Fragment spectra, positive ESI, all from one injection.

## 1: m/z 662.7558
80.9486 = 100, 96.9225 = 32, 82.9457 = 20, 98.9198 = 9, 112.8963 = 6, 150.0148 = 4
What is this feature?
Likely inorganic or metal-containing ion.

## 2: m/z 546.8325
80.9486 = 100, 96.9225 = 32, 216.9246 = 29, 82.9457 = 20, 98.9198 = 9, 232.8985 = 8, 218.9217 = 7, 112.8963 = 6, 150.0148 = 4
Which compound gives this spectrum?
Likely inorganic or metal-containing ion.

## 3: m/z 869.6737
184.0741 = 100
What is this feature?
Best ion formula, uncertain: C49H94N2O8P+.
Peaks:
  184.0741 C5H15NO4P+

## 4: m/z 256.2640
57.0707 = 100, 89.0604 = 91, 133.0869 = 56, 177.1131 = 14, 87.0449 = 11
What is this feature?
Best ion formula, uncertain: C16H34NO+. Much of the strong signal is not assigned to this ion.

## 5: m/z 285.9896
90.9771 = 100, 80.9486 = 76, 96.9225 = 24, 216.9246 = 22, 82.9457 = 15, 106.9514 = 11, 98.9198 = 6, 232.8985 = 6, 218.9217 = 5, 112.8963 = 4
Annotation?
Likely inorganic or metal-containing ion.

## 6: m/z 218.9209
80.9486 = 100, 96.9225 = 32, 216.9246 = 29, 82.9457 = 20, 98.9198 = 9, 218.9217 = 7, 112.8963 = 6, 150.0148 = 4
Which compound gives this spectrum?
Likely inorganic or metal-containing ion.

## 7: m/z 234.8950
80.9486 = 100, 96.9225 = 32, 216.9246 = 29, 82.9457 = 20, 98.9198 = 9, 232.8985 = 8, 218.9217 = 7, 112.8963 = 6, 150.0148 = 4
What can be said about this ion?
Likely inorganic or metal-containing ion.

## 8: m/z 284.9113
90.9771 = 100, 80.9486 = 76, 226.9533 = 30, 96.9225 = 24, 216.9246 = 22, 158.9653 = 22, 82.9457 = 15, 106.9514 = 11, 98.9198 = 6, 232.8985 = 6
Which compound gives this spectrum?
Likely inorganic or metal-containing ion.

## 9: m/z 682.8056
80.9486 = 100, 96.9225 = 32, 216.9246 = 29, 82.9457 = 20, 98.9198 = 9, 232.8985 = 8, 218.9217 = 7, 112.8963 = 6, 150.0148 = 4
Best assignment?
Likely inorganic or metal-containing ion.

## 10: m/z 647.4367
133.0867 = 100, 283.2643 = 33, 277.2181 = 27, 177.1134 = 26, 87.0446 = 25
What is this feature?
Best ion formula, uncertain: C34H63O11+.
Ranked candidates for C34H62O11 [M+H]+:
  Oxtoxynol-10, CC(C)(C)CC(C)(C)c1ccc(OCCOCCOCCOCCOCCOCCOCCOCCOCCOCCO)cc1 (26%)
  CC(C)(C)c1ccc(OCCOCCOCCOCCOCCOCCOCCOCCOCCOCCO)c(C(C)(C)C)c1 (18%)
  CCCCCCCCc1ccc(OCCOCCOCCOCCOCCOCCOCCOCCOCCOCCO)cc1 (13%)
  CCCCCCCCc1ccc(C(O)COCCOCCOCCOCCOCCOCCOCCOCCOCCO)cc1 (6%)
  CC(C)CCCCCc1ccc(OCCOCCOCCOCCOCCOCCOCCOCCOCCOCCO)cc1 (6%)
  none of these (31%)
Peaks:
  87.0446 C4H7O2+
  133.0867 C6H13O3+

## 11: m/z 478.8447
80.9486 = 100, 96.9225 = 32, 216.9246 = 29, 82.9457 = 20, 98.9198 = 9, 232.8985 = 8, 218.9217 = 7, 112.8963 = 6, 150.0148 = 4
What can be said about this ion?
Likely inorganic or metal-containing ion.

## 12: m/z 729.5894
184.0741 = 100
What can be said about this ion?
Likely formula C41H81N2O6P ([M+H]+, ion C41H82N2O6P+). Class: Sphingolipids.
Peaks:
  184.0741 C5H15NO4P+

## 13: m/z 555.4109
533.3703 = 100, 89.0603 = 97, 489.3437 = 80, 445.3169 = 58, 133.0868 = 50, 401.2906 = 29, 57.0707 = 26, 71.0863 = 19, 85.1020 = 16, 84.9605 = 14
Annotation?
Best ion formula, uncertain: C28H59O10+.

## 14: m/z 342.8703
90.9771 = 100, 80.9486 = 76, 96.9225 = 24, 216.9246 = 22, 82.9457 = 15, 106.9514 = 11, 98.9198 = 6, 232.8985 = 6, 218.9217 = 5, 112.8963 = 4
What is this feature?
Likely inorganic or metal-containing ion.

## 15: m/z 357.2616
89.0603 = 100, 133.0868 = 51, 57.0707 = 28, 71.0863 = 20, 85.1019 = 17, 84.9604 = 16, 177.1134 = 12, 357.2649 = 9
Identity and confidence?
Tentatively 2-[2-[2-(2-decoxyethoxy)ethoxy]ethoxy]ethanol, CCCCCCCCCCOCCOCCOCCOCCO or a related isomer (C18H38O5, [M+Na]+).
Ranked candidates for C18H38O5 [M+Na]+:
  2-[2-[2-(2-decoxyethoxy)ethoxy]ethoxy]ethanol, CCCCCCCCCCOCCOCCOCCOCCO (69%)
  none of these (31%)
Peaks:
  57.0707 C4H9+
  71.0863 C5H11+
  85.1019 C6H13+
  357.2649 precursor

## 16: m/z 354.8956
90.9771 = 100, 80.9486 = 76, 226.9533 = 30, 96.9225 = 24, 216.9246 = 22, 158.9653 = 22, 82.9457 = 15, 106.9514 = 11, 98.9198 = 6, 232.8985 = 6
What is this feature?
Likely inorganic or metal-containing ion.

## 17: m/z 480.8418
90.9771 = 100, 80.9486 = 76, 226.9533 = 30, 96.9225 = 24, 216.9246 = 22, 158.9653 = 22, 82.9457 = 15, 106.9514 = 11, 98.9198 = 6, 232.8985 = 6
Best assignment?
Likely inorganic or metal-containing ion.

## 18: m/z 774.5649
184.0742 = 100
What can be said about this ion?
Likely formula C42H80NO9P ([M+H]+, ion C42H81NO9P+).
Peaks:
  184.0742 C5H15NO4P+

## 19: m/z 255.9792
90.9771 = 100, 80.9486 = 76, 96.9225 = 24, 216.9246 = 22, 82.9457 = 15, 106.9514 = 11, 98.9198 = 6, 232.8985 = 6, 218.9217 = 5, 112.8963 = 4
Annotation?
Likely inorganic or metal-containing ion.

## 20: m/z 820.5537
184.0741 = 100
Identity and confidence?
Probably PC 38:7;O, C46H78NO9P, as [M+H]+.
Peaks:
  184.0741 C5H15NO4P+

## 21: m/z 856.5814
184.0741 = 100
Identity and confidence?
Probably PC 42:9, C50H82NO8P, as [M+H]+.
Peaks:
  184.0741 C5H15NO4P+

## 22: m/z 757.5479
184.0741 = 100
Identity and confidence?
Best ion formula, uncertain: C41H78N2O8P+.
Peaks:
  184.0741 C5H15NO4P+

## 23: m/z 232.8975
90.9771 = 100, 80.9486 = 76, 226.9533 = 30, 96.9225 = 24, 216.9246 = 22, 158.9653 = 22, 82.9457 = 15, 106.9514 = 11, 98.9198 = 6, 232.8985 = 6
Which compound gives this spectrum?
Likely inorganic or metal-containing ion.

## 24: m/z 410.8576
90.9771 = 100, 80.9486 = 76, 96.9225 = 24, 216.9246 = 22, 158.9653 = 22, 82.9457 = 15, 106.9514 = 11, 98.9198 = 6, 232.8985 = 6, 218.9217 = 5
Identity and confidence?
Likely inorganic or metal-containing ion.

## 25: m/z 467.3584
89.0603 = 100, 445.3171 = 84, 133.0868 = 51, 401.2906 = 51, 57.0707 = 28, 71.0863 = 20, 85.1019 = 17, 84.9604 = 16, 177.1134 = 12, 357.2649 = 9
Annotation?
Tentatively CCCCCCCCCCOCCOCCOCCOCCOCCOCCOCCO or a related isomer (C24H50O8, [M+H]+). Class: Organooxygen compounds.
Ranked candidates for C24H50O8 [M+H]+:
  CCCCCCCCCCOCCOCCOCCOCCOCCOCCOCCO (51%)
  none of these (49%)
Peaks:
  57.0707 C4H9+
  71.0863 C5H11+
  85.1019 C6H13+
  89.0603 C4H9O2+
  133.0868 C6H13O3+
  401.2906 C22H41O6+ (loss of C2H10O2)

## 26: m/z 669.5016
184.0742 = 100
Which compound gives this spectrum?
Probably SM 32:4;O2, C37H69N2O6P, as [M+H]+.
Peaks:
  184.0742 C5H15NO4P+

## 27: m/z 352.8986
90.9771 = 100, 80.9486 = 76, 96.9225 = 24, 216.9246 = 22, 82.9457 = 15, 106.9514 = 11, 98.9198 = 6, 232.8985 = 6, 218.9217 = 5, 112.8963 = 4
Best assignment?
Likely inorganic or metal-containing ion.

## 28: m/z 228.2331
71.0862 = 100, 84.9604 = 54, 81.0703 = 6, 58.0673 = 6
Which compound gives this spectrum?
Best ion formula, uncertain: C14H30NO+.
Peaks:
  71.0862 C5H11+
  81.0703 C6H9+

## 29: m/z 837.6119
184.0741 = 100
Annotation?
Likely formula C47H82NO8P ([M+NH4]+, ion C47H86N2O8P+).
Peaks:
  184.0741 C5H15NO4P+

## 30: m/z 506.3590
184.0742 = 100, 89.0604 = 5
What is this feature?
A weak lead: LPC 18:0, C26H54NO7P, [M+H-H2O]+.
Peaks:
  184.0742 C5H15NO4P+

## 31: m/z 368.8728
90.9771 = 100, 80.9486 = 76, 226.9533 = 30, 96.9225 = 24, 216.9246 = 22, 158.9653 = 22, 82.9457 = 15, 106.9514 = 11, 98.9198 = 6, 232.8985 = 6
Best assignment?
Likely inorganic or metal-containing ion.

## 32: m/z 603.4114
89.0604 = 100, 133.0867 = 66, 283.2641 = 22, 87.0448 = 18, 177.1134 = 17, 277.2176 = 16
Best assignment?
Tentatively Igepal CA, CC(C)(C)CC(C)(C)c1ccc(OCCOCCOCCOCCOCCOCCOCCOCCOCCO)cc1 (C32H58O10, [M+H]+).
Ranked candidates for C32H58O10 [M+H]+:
  Igepal CA, CC(C)(C)CC(C)(C)c1ccc(OCCOCCOCCOCCOCCOCCOCCOCCOCCO)cc1 (59%)
  none of these (41%)
Peaks:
  87.0448 C4H7O2+
  89.0604 C4H9O2+
  133.0867 C6H13O3+
  283.2641 C18H35O2+

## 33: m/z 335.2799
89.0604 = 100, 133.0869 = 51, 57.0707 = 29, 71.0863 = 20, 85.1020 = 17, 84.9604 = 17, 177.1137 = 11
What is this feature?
Tentatively 2-[2-[2-(2-decoxyethoxy)ethoxy]ethoxy]ethanol, CCCCCCCCCCOCCOCCOCCOCCO or a related isomer (C18H38O5, [M+H]+). Class: Organooxygen compounds.
Ranked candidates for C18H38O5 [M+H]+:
  2-[2-[2-(2-decoxyethoxy)ethoxy]ethoxy]ethanol, CCCCCCCCCCOCCOCCOCCOCCO (68%)
  none of these (32%)
Peaks:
  57.0707 C4H9+
  71.0863 C5H11+
  85.1020 C6H13+

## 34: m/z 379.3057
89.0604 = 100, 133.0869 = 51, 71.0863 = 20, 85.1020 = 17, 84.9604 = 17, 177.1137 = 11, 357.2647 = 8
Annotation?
Best ion formula, uncertain: C20H43O6+.
Ranked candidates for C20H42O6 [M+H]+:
  2-[2-[2-[2-(2-decoxyethoxy)ethoxy]ethoxy]ethoxy]ethanol, CCCCCCCCCCOCCOCCOCCOCCOCCO (21%)
  none of these (79%)
Peaks:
  71.0863 C5H11+
  85.1020 C6H13+
  89.0604 C4H9O2+
  133.0869 C6H13O3+
